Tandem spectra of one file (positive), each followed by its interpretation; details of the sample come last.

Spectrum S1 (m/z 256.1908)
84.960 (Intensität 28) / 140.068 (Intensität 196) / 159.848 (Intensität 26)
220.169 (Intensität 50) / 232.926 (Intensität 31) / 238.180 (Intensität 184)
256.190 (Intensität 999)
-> Best ion formula, uncertain: C14H26NO3+. RT 2.1 min.

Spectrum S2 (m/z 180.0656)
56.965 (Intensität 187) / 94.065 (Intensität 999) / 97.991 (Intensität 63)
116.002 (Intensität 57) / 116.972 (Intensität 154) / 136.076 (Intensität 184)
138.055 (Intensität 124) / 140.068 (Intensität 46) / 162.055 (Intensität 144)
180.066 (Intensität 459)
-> Likely 4-Acetamidobenzoic acid, CC(=O)Nc1ccc(C(=O)O)cc1 (C9H9NO3, [M+H]+). RT 2.1 min.
Assigned peaks: 94.065 C6H8N+ loss of C3H2O3; 136.076 C8H10NO+ loss of CO2; 138.055 C7H8NO2+ loss of C2H2O; 162.055 C9H8NO2+ loss of H2O; 180.066 C9H10NO3+ precursor
Chance of each structure for C9H9NO3 [M+H]+: 4-Acetamidobenzoic acid, CC(=O)Nc1ccc(C(=O)O)cc1 81%; not listed 19%

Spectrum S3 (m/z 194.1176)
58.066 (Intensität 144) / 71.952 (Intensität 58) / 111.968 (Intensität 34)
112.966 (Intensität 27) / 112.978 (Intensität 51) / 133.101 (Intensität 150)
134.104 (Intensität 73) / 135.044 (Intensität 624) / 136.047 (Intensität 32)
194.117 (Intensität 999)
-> C11H16NO2+; most likely C11H15NO2 as [M+H]+. No structure assigned. A better scan would help confirm this. RT 2.4 min.
Assigned peaks: 58.066 C3H8N+; 133.101 C10H13+ loss of CH3NO2; 135.044 C8H7O2+ loss of C3H9N; 194.117 C11H16NO2+ precursor
Chance of each structure for C11H15NO2 [M+H]+: CNC(C)Cc1cccc(C(=O)O)c1 (in silico) 11%; 1,3-Benzodioxolylbutanamine, CCC(N)Cc1ccc2c(c1)OCO2 7%; not listed 82%

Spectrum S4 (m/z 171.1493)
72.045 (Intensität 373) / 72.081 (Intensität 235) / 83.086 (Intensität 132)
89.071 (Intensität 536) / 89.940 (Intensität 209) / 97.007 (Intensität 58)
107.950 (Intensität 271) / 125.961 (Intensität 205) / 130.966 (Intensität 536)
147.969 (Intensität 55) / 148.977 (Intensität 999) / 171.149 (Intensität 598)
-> Best ion formula, uncertain: C9H19N2O+. Much of the strong signal is not assigned to this ion. RT 2.3 min.

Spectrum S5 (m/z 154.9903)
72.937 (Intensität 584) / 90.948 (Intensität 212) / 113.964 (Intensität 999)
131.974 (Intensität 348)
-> Reads as inorganic or metal-containing ion. RT 2.0 min.

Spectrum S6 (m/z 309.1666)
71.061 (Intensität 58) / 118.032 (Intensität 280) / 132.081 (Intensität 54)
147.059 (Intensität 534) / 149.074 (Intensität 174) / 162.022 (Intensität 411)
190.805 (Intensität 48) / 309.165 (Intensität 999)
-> Fragments with one fitting formula: 71.061 C3H7N2+. Formula: undetermined. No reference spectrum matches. RT 2.3 min.

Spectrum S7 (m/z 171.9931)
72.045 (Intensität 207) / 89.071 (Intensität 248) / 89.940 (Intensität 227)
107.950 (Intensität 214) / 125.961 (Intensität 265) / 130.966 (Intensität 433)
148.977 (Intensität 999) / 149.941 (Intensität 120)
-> Reads as inorganic or metal-containing ion. RT 2.0 min.

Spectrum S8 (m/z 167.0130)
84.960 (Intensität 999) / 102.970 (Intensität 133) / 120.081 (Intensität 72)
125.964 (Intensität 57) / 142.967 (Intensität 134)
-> Reads as inorganic or metal-containing ion. RT 2.3 min.

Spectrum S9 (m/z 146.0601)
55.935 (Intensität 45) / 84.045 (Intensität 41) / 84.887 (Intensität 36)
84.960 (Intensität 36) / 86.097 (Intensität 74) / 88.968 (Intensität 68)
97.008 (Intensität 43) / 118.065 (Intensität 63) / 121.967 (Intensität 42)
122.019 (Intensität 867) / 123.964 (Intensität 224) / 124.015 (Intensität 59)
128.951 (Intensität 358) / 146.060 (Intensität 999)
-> Composition C9H8NO+; not identified further. May be an in-source fragment. Much of the strong signal is not assigned to this ion. RT 2.0 min.

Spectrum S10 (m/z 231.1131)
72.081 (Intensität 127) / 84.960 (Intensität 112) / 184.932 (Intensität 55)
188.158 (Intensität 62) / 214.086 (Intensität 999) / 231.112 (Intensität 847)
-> Best ion formula, uncertain: C13H15N2O2+. A better scan would help confirm this. RT 2.1 min.
Assigned peaks: 72.081 C4H10N+; 214.086 C13H12NO2+ loss of NH3; 231.112 C13H15N2O2+ precursor

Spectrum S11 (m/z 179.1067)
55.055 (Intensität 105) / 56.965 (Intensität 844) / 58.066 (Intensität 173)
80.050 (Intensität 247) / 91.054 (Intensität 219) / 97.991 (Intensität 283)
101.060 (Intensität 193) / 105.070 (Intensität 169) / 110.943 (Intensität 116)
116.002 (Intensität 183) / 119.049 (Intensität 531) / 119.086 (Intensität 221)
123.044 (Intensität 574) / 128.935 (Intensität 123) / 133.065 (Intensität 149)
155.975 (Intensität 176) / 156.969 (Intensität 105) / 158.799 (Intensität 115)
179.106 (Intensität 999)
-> C11H15O2+; most likely C11H14O2 as [M+H]+. No structure assigned. RT 2.4 min.

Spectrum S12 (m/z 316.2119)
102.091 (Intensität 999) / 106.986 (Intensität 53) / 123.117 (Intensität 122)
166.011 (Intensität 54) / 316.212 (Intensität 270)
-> Best ion formula, uncertain: C16H30NO5+. RT 2.1 min.
Assigned peaks: 102.091 C5H12NO+; 123.117 C9H15+; 316.212 C16H30NO5+ precursor

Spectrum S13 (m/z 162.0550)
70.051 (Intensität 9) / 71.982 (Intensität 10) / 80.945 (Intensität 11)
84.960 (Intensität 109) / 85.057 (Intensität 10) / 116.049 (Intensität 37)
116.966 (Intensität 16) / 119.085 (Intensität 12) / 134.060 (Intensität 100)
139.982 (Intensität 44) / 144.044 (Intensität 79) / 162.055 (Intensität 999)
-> Best ion formula, uncertain: C9H8NO2+. RT 2.0 min.
Assigned peaks: 116.049 C8H6N+ loss of CH2O2; 134.060 C8H8NO+ loss of CO; 144.044 C9H6NO+ loss of H2O; 162.055 C9H8NO2+ precursor
Chance of each structure for C9H7NO2 [M+H]+: quinoline-2,6-diol, Oc1ccc2nc(O)ccc2c1 6%; Quinoline-4,8-diol, Oc1ccnc2c(O)cccc12 4%; 2,8-Quinolinediol, O=c1ccc2cccc(O)c2[nH]1 4%; 2,4-Quinolinediol, Oc1cc(O)c2ccccc2n1 4%; not listed 82%

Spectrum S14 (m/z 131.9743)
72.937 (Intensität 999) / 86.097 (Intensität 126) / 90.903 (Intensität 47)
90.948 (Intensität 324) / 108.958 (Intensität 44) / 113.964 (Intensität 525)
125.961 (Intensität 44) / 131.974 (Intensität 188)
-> Reads as inorganic or metal-containing ion. RT 2.1 min.

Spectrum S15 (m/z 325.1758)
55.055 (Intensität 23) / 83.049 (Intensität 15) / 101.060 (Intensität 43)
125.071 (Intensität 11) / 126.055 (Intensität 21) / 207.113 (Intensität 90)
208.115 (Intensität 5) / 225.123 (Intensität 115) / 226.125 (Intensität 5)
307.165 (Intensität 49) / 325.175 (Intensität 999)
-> Best ion formula, uncertain: C16H25N2O5+. A better scan would help confirm this. RT 2.4 min.
Assigned peaks: 55.055 C4H7+; 83.049 C5H7O+; 101.060 C5H9O2+; 125.071 C6H9N2O+; 126.055 C6H8NO2+; 207.113 C11H15N2O2+; 225.123 C11H17N2O3+; 307.165 C16H23N2O4+ loss of H2O; 325.175 C16H25N2O5+ precursor

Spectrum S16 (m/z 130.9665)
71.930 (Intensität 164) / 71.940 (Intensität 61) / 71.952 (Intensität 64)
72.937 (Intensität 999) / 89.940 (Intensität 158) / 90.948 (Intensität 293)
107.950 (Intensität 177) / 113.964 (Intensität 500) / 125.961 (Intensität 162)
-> Reads as inorganic or metal-containing ion. RT 2.3 min.

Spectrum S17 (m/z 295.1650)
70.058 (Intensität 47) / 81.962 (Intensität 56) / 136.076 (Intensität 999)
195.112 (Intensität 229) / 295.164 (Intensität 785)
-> C15H23N2O4+; most likely C15H22N2O4 as [M+H]+. No structure assigned. Likely class: Carboxylic acids and derivatives. RT 2.0 min.
Assigned peaks: 136.076 C8H10NO+; 195.112 C10H15N2O2+; 295.164 C15H23N2O4+ precursor
Chance of each structure for C15H22N2O4 [M+H]+: H-Tyr-Ile-OH, CCC(C)C(NC(=O)C(N)Cc1ccc(O)cc1)C(=O)O 25%; H-Tyr-Leu-OH, CC(C)CC(NC(=O)C(N)Cc1ccc(O)cc1)C(=O)O 4%; not listed 71%

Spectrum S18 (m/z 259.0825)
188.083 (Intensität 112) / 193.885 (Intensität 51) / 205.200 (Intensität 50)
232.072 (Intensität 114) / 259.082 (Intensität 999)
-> Composition C12H11N4O3+; not identified further. A better scan would help confirm this. RT 2.3 min.

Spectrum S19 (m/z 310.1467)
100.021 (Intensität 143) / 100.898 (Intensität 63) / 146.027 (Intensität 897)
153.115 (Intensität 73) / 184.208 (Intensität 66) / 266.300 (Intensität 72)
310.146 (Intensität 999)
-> Best ion formula, uncertain: C16H24NO3S+. A better scan would help confirm this. RT 1.9 min.
Assigned peaks: 100.021 C4H6NS+; 146.027 C5H8NO2S+; 310.146 C16H24NO3S+ precursor
Chance of each structure for C16H23NO3S [M+H]+: CCC(C)(C)c1ccc(OCC2NC(C(=O)O)CS2)cc1 24%; Cc1ccc(C(C)(C)C)c(OCC2NC(C(=O)O)CS2)c1 7%; not listed 69%

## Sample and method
Sample origin: Rattus
Acquired on: Q Exactive
Preparation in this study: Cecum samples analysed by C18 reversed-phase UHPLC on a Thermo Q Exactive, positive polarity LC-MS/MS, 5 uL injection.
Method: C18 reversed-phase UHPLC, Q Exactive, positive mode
Material: cecum
Title: SEED - Rat Cecum
